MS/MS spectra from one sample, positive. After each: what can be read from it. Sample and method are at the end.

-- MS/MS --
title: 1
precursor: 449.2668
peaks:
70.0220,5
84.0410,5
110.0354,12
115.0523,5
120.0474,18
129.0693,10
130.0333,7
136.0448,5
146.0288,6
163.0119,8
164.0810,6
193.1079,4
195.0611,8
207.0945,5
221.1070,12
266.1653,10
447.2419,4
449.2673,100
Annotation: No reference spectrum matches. Formula: undetermined. Small ions: 164.0810 C8H10N3O+. Elutes at 234 s.

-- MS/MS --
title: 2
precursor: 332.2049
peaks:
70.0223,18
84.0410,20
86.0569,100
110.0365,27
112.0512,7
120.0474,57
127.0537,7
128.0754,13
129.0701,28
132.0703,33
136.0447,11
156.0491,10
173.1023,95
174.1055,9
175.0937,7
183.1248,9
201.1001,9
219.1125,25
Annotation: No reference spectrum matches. Formula: undetermined. Small ions: 127.0537 C10H7+. Elutes at 162 s.

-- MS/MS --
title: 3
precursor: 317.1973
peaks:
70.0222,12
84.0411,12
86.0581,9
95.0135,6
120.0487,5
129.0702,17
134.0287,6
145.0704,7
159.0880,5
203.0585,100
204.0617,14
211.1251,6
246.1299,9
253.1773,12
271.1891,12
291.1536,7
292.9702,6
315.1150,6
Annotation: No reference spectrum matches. Formula: undetermined. Small ions: 95.0135 C5H3O2+. Elutes at 225 s.

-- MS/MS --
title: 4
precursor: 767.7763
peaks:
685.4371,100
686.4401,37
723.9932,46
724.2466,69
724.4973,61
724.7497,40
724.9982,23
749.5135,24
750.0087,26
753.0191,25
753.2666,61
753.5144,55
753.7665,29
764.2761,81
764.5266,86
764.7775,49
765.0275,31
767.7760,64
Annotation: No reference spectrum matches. Formula: undetermined. Elutes at 546 s.

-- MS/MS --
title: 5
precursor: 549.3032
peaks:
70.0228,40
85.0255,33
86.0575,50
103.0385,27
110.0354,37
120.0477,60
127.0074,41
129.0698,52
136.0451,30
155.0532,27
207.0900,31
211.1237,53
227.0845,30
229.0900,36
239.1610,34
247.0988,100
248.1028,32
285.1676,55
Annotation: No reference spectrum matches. Formula: undetermined. Small ions: 103.0385 C4H7O3+. Elutes at 223 s.

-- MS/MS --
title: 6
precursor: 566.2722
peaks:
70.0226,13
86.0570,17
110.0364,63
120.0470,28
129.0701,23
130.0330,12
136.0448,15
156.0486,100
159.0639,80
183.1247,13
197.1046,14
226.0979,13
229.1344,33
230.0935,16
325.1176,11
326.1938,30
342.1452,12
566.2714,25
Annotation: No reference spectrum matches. Formula: undetermined. Elutes at 177 s.

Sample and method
Sample origin: Paenibacillus
Instrument: impact HD
Preparation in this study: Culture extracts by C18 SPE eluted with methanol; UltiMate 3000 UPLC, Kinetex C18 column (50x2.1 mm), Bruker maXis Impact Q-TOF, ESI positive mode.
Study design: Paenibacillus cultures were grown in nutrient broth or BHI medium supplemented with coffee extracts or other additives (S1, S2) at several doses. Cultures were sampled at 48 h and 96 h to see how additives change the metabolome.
Time: 96 h
Material: bacterial culture extract
Treatment: coffee extract
Medium: Nutrient Broth
Project: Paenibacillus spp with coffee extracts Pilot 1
Keywords: Paenibacillus, Coffee
